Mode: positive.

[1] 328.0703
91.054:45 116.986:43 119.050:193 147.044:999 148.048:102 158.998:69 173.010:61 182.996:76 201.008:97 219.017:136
Reads as calcium adduct ion (CaC13H17N2O4Na+). It comes off at 4.8 min.

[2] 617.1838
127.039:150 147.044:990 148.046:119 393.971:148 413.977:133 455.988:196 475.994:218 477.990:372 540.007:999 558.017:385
Best ion formula, uncertain: C30H33O14+. This ion alone may not settle the call. Much of the strong signal is not assigned to this ion. It comes off at 4.9 min.

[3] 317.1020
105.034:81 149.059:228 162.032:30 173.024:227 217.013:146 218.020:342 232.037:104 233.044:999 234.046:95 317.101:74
[M+H]+ of C17H16O6; a weak lead is Byakangelicol, COc1c2ccoc2c(OCC2OC2(C)C)c2oc(=O)ccc12 or something close to it. Class: Coumarins and derivatives. It comes off at 5.7 min.
Structure candidates for C17H16O6 [M+H]+, most likely first: 0.14 Byakangelicol, COc1c2ccoc2c(OCC2OC2(C)C)c2oc(=O)ccc12 | 0.10 Isobyakangelicol, COc1c2ccoc2c(OCC(=O)C(C)C)c2oc(=O)ccc12 | 0.05 Apaensin, C=C(C)C(O)COc1c2ccoc2c(OC)c2oc(=O)ccc12 | 0.71 not listed
Assigned peaks: m/z 317.101 C17H17O6+ (precursor) | m/z 233.044 C12H9O5+ | m/z 232.037 C12H8O5+• | m/z 218.020 C11H6O5+• | m/z 149.059 C9H9O2+ | m/z 105.034 C7H5O+

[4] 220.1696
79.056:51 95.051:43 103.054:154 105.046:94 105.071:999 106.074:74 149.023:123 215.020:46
Ion formula C14H22NO+; adduct and structure open. A better scan would help confirm this. It comes off at 5.7 min.
Assigned peaks: m/z 105.071 C8H9+ | m/z 103.054 C8H7+

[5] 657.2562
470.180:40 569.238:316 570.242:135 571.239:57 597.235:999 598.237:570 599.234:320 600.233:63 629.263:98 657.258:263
Best ion formula, uncertain: C35H37N4O9+. This ion alone may not settle the call. It comes off at 7.8 min.
Assigned peaks: m/z 657.258 C35H37N4O9+ (precursor) | m/z 629.263 C34H37N4O8+ | m/z 600.233 C33H34N3O8+ | m/z 597.235 C33H33N4O7+ | m/z 569.238 C32H33N4O6+

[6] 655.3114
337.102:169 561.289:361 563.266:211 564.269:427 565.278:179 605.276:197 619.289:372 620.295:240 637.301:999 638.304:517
Ion C37H43N4O7+, likely [M+H]+ of C37H42N4O7; structure open. A better scan would help confirm this. It comes off at 8.2 min.
Assigned peaks: m/z 637.301 C37H41N4O6+ | m/z 619.289 C37H39N4O5+ | m/z 605.276 C36H37N4O5+ | m/z 565.278 C31H39N3O7+• | m/z 564.269 C31H38N3O7+ | m/z 563.266 C34H35N4O4+ | m/z 561.289 C35H37N4O3+

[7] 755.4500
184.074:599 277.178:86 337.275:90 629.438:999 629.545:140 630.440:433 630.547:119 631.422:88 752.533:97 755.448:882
No formula scored well. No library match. It comes off at 9.9 min.

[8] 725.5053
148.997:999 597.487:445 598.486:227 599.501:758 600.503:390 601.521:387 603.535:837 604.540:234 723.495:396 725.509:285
No formula scored well. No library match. It comes off at 10.1 min.

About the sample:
Source given for the study: food metagenome
Mass spectrometer: maXis
Sample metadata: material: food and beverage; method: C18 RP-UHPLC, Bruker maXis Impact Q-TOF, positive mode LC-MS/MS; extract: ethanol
Data set: Global Foodomics dataset 3500
